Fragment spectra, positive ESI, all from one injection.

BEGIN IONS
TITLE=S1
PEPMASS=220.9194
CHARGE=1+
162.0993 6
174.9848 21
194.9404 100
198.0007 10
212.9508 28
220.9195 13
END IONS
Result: Likely inorganic or metal-containing ion. The spectrum may be mixed. Eluted at 1083 s. Energy setting: 35.

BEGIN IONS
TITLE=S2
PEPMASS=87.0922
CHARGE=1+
70.0659 100 C4H8N+
87.0923 22 C4H11N2+ precursor
END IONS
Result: Ion C4H11N2+, likely [M+H]+ of C4H10N2; structure open. Eluted at 1098 s. Energy setting: 35.
Chance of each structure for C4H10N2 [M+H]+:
  11% 2-methylprop-1-ene-1,1-diamine, CC(C)=C(N)N
  4% 1-imino-2-methylpropan-2-amine, CC(C)(N)C=N
  4% but-3-ene-1,1-diamine, C=CCC(N)N
  4% 2-(methylideneamino)propan-2-amine, C=NC(C)(C)N
  3% pyrrolidin-3-amine, NC1CCNC1
  74% something else

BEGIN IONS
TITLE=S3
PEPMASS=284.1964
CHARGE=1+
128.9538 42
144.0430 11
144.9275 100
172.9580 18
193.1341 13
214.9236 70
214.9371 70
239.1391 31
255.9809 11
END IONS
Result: Likely inorganic or metal-containing ion. This scan alone may not settle the call. Eluted at 1091 s. Energy setting: 35.

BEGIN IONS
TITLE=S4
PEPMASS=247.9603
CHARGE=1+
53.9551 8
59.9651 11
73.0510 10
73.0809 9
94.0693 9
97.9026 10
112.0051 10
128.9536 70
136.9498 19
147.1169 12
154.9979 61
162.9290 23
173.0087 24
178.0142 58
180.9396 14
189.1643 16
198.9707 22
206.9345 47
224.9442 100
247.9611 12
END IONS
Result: Likely inorganic or metal-containing ion. Eluted at 1084 s. Energy setting: 35.

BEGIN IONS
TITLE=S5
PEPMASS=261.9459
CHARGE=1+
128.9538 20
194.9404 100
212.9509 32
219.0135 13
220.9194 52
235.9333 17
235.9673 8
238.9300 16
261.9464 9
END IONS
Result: Likely inorganic or metal-containing ion. Eluted at 1073 s. Energy setting: 35.

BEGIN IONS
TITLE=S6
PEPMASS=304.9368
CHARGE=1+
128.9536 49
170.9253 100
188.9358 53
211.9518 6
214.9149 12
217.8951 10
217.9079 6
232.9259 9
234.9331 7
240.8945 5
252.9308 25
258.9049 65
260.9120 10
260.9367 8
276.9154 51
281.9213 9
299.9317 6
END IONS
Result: Likely inorganic or metal-containing ion. Eluted at 1094 s. Energy setting: 35.

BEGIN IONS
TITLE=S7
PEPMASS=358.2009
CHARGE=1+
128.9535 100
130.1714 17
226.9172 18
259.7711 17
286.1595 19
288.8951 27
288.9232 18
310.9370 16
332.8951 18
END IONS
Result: Tentative composition C21H28NO4+. Much of the strong signal is not assigned to this ion. Eluted at 1081 s. Energy setting: 35.

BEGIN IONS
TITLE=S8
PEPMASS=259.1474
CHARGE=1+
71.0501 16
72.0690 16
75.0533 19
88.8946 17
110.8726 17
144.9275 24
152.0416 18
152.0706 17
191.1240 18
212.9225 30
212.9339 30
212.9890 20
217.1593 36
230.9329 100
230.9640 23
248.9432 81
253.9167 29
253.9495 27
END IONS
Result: Likely inorganic or metal-containing ion. This scan alone may not settle the call. Eluted at 1069 s. Energy setting: 35.

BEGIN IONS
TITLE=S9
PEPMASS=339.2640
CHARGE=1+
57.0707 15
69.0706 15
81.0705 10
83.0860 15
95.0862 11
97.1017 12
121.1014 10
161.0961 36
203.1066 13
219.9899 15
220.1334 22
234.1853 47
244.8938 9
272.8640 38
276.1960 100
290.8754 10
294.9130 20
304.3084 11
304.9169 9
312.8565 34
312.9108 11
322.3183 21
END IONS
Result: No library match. No confident formula. Low-mass fragments fit 161.0961 C11H13O+, 121.1014 C9H13+, 97.1017 C7H13+, 95.0862 C7H11+, 83.0860 C6H11+, 81.0705 C6H9+. Eluted at 1082 s. Energy setting: 35.

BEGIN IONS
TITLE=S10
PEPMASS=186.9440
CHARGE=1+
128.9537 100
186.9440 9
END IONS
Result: Likely inorganic or metal-containing ion. Eluted at 1079 s. Energy setting: 35.

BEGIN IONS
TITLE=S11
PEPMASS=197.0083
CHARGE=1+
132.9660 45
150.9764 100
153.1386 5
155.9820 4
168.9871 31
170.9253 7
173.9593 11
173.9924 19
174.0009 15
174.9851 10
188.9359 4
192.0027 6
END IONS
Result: Likely inorganic or metal-containing ion. Eluted at 1075 s. Energy setting: 35.

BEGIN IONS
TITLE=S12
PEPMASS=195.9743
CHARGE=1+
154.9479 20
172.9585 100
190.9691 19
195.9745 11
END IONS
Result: Likely inorganic or metal-containing ion. Eluted at 1113 s. Energy setting: 35.

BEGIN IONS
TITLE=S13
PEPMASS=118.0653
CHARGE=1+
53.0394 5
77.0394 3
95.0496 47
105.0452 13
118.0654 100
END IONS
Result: Tentative composition C8H8N+. Eluted at 1080 s. Energy setting: 35.

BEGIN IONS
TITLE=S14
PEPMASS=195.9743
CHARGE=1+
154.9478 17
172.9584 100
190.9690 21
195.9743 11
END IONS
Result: Likely inorganic or metal-containing ion. Eluted at 1076 s. Energy setting: 35.

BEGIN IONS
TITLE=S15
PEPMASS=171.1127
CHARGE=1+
55.0549 2 C4H7+
72.0451 18 C3H6NO+
83.0862 6 C6H11+
89.0715 27 C3H9N2O+
100.1125 10 C6H14N+
113.1076 3 C6H13N2+
125.1075 59 C7H13N2+
130.9330 3
142.1465 10
148.9434 6
166.9541 3
171.1128 100 C8H15N2O2+ precursor
END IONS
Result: Ion C8H15N2O2+, likely [M+H]+ of C8H14N2O2; structure open. Class: Carboxylic acids and derivatives. The spectrum may be mixed. Eluted at 1082 s. Energy setting: 35.
Chance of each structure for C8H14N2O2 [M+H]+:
  8% 2-(2-cyanoethylamino)-3-methylbutanoic acid, CC(C)C(NCCC#N)C(=O)O
  6% CC1=NCCCCC(C(=O)O)N1
  3% CC1=NC(C(=O)O)CC(C)(C)N1 (in silico)
  83% something else

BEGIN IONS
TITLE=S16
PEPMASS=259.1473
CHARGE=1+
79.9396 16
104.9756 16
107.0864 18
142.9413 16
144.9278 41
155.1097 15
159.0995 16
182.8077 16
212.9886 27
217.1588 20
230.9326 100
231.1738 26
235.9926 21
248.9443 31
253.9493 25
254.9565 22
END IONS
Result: Likely inorganic or metal-containing ion. This scan alone may not settle the call. Eluted at 1104 s. Energy setting: 35.

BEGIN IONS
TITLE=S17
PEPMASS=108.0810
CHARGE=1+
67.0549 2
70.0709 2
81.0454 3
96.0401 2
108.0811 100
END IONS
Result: Tentative composition C7H10N+. May be an in-source fragment. Eluted at 1069 s. Energy setting: 35.

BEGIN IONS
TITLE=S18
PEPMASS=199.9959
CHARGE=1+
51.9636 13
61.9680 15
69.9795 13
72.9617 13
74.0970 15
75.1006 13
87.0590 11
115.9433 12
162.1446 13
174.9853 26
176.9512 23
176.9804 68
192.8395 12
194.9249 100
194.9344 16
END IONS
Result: Likely inorganic or metal-containing ion. Eluted at 1095 s. Energy setting: 35.

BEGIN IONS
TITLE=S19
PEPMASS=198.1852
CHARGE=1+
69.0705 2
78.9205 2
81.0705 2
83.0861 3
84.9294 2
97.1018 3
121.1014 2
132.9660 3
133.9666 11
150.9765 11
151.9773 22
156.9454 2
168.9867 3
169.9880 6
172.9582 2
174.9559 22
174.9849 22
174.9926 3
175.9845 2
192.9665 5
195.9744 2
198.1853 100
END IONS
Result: Likely inorganic or metal-containing ion. The spectrum may be mixed. Eluted at 1092 s. Energy setting: 35.

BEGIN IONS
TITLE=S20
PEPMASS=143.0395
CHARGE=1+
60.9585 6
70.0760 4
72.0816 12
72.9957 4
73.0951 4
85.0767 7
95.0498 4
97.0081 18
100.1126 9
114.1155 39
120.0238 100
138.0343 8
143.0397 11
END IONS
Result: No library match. No confident formula. Eluted at 1081 s. Energy setting: 35.

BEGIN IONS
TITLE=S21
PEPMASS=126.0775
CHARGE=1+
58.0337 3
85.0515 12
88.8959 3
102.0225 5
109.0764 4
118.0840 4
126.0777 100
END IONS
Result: Tentative composition C4H8N5+. Eluted at 1089 s. Energy setting: 35.

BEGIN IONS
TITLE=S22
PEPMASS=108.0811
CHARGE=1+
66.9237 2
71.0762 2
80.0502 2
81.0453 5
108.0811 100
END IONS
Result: Tentative composition C7H10N+. May be an in-source fragment. Eluted at 1100 s. Energy setting: 35.

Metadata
MS platform: Q Exactive
Method: HILIC positive mode DDA
Run type: blank
Title: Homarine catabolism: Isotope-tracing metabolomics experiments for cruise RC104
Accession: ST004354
